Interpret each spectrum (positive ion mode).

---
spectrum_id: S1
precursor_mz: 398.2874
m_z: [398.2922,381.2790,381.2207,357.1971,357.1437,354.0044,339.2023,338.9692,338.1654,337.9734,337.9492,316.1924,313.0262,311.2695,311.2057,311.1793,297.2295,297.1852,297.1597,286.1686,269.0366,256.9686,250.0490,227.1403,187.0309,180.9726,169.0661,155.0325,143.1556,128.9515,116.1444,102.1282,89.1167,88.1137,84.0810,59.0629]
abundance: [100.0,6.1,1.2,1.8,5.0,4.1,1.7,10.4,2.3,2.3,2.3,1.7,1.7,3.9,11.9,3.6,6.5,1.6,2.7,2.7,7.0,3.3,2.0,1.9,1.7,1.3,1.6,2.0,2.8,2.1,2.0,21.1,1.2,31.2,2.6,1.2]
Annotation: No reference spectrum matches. No confident formula. Fragments with one fitting formula: 116.1444 C7H18N+, 102.1282 C6H16N+, 84.0810 C5H10N+. RT = 1049 s

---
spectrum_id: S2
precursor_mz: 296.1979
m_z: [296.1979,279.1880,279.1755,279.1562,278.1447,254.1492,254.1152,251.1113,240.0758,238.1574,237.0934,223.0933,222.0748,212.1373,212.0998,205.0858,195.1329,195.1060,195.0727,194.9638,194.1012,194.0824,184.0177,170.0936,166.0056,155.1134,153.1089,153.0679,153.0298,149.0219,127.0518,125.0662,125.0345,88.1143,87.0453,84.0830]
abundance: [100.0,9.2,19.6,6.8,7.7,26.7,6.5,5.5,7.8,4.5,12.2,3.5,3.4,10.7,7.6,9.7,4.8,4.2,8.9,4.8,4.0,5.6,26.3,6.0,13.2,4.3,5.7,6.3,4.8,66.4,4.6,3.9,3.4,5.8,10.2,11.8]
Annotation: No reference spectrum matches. No confident formula. Fragments with one fitting formula: 153.0298 C6H5N2O3+, 125.0345 C5H5N2O2+. RT = 1093 s

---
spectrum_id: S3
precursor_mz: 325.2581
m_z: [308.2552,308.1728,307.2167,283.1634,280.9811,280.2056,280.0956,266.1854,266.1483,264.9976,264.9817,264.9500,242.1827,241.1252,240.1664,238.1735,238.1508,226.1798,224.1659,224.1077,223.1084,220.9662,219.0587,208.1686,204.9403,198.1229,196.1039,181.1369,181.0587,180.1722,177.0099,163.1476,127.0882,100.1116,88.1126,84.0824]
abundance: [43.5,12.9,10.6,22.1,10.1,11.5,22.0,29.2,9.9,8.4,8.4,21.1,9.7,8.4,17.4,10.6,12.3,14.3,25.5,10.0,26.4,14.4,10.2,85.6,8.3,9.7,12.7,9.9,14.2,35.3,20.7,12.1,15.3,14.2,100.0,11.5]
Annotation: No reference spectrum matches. No confident formula. Losses from the precursor: C3H9N to 266.1854. Fragments with one fitting formula: 100.1116 C6H14N+, 88.1126 C5H14N+. RT = 1106 s

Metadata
Species: Homo sapiens
Treatment: peak exercise
Method: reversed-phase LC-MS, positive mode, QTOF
Material: plasma
Clinical group: healthy control
Study: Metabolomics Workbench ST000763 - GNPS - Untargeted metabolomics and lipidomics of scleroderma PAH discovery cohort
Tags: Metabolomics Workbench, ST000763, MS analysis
